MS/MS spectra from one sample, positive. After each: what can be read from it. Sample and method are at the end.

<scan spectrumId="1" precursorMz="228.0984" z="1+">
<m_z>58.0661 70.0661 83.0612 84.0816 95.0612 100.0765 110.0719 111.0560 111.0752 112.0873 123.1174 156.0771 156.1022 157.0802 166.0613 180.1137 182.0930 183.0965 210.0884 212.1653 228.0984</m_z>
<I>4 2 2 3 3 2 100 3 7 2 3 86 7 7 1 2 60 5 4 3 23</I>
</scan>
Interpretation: Likely 2-(1-carboxyethylamino)-3-(1H-imidazol-5-yl)propanoic acid, CC(NC(Cc1cnc[nH]1)C(=O)O)C(=O)O or a close isomer (C9H13N3O4, [M+H]+). Class: Carboxylic acids and derivatives. RT 1.4 min.

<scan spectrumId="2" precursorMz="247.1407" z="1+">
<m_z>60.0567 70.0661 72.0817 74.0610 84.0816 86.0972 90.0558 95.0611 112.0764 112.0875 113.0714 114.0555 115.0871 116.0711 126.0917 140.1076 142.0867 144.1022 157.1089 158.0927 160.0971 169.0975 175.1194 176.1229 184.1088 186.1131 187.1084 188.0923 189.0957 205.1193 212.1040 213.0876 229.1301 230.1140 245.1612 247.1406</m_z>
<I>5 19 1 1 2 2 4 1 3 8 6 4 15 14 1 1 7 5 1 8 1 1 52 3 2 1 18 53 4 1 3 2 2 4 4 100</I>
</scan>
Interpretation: C9H19N4O4+; most likely C9H18N4O4 as [M+H]+. No structure assigned. RT 1.5 min.
Possible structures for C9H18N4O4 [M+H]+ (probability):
- 0.19 CC(O)C(=O)NC(CCCNC(=N)N)C(=O)O (in silico)
- 0.81 other

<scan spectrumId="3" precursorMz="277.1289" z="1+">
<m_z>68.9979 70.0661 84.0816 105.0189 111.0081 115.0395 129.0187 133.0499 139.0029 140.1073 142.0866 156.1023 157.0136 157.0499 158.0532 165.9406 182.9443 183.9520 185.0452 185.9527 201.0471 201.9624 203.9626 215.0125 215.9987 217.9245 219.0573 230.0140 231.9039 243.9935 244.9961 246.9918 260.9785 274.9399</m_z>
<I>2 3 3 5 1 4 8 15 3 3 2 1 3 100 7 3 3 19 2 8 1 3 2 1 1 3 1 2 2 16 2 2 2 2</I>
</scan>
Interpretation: Likely Triethyl citrate, CCOC(=O)CC(O)(CC(=O)OCC)C(=O)OCC or a close isomer (C12H20O7, [M+H]+). RT 1.5 min.
Possible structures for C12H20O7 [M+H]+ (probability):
- 0.37 Triethyl citrate, CCOC(=O)CC(O)(CC(=O)OCC)C(=O)OCC
- 0.63 other

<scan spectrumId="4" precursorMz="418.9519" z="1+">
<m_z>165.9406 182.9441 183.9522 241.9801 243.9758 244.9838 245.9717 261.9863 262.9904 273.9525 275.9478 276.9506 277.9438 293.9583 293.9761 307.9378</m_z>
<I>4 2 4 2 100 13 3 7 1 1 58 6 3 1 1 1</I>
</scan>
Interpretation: Likely inorganic or metal-containing ion. RT 1.5 min.

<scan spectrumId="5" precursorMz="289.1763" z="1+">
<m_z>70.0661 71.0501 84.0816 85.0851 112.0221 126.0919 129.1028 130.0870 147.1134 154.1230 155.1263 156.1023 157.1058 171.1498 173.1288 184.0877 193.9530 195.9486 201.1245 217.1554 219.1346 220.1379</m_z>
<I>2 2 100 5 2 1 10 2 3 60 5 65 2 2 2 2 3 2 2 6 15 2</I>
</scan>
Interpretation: Tentative composition C13H25N2O5+. RT 1.5 min.

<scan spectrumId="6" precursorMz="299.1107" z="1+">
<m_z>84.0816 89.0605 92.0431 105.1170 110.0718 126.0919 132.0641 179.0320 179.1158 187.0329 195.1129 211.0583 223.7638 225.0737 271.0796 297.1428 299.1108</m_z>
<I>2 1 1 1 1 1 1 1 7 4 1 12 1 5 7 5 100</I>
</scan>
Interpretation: Neutral losses: C2H4 to 271.0796. Fragments with one fitting formula: 126.0919 C7H12NO+, 110.0718 C5H8N3+, 89.0605 C4H9O2+. RT 1.5 min.

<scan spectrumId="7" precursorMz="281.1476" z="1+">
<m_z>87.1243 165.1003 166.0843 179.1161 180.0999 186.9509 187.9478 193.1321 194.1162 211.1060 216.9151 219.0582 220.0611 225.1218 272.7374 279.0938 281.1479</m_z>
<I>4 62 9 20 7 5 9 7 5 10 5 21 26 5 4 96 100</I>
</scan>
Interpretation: C12H22N2NaO4+; most likely C12H22N2O4 as [M+Na]+. No structure assigned. RT 1.5 min.

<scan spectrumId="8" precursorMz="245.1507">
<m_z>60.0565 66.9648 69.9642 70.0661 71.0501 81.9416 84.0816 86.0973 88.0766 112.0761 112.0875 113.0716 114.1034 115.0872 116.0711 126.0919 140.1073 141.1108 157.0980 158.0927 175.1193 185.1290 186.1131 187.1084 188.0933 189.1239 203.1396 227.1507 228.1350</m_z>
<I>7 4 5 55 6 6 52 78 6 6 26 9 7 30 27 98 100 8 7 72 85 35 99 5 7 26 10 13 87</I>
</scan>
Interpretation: Tentative composition C11H21N2O4+. This ion alone may not settle the call. RT 1.5 min.

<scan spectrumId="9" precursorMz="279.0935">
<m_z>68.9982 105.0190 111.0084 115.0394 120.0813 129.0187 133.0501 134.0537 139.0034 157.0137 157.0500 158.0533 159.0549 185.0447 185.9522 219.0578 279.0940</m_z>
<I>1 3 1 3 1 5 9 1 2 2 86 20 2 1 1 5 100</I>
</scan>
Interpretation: Tentative composition C18H16OP+. Much of the strong signal is not assigned to this ion. RT 1.6 min.

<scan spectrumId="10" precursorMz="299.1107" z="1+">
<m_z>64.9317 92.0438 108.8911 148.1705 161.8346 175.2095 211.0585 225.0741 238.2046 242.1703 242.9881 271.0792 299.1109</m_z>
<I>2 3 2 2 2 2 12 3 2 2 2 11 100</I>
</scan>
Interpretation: [M+Na]+ of C12H20O7; best candidate, uncertain: Triethyl citrate, CCOC(=O)CC(O)(CC(=O)OCC)C(=O)OCC. Class: Carboxylic acids and derivatives. A better scan would help confirm this. RT 1.9 min.
Possible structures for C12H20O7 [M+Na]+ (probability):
- 0.63 Triethyl citrate, CCOC(=O)CC(O)(CC(=O)OCC)C(=O)OCC
- 0.37 other

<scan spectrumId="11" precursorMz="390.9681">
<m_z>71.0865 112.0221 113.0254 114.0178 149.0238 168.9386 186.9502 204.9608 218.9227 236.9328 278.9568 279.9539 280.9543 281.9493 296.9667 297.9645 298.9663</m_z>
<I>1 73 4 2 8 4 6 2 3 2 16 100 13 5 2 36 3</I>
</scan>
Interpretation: Likely inorganic or metal-containing ion. RT 2.1 min.

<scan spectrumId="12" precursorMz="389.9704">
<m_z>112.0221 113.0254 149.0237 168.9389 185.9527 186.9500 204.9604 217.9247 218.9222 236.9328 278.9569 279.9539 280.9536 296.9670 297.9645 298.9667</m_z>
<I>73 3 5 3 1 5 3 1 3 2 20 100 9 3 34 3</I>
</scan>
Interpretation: Likely inorganic or metal-containing ion. RT 2.1 min.

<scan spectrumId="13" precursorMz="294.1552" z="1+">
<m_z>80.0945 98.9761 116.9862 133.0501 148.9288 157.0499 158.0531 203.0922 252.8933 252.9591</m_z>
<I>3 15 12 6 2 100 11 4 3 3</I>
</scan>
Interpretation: [M+NH4]+ of C12H20O7; best candidate, uncertain: Triethyl citrate, CCOC(=O)CC(O)(CC(=O)OCC)C(=O)OCC. Class: Carboxylic acids and derivatives. RT 2.1 min.
Possible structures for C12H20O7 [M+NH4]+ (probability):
- 0.68 Triethyl citrate, CCOC(=O)CC(O)(CC(=O)OCC)C(=O)OCC
- 0.03 triethyl 1-hydroxypropane-1,2,3-tricarboxylate, CCOC(=O)CC(C(=O)OCC)C(O)C(=O)OCC
- 0.29 other

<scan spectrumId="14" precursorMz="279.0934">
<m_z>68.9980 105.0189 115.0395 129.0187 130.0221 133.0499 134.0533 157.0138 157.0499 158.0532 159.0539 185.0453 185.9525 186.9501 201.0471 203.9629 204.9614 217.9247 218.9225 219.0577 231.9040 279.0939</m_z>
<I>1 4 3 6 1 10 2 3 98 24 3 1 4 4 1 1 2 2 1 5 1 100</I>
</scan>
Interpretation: Tentative composition C18H16OP+. Much of the strong signal is not assigned to this ion. RT 2.3 min.

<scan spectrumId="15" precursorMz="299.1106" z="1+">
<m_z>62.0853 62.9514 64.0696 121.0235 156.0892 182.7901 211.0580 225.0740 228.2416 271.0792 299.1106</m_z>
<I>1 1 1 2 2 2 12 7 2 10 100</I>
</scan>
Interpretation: Likely Triethyl citrate, CCOC(=O)CC(O)(CC(=O)OCC)C(=O)OCC (C12H20O7, [M+Na]+). Class: Carboxylic acids and derivatives. RT 2.6 min.
Possible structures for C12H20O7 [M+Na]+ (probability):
- 0.90 Triethyl citrate, CCOC(=O)CC(O)(CC(=O)OCC)C(=O)OCC
- 0.10 other

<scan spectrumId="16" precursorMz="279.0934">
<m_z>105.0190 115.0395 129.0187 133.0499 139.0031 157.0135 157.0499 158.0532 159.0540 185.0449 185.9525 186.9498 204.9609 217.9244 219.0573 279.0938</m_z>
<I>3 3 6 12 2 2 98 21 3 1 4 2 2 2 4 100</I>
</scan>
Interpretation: Tentative composition C18H16OP+. Much of the strong signal is not assigned to this ion. RT 2.7 min.

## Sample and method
Organism or sample type: Homo sapiens
Acquired on: Q Exactive
Study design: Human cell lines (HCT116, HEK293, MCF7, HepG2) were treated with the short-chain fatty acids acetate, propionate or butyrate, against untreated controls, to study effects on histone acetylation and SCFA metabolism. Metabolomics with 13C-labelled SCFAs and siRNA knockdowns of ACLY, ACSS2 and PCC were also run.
Time: 24 h
Treatment: untreated
Material: cultured cells
Study: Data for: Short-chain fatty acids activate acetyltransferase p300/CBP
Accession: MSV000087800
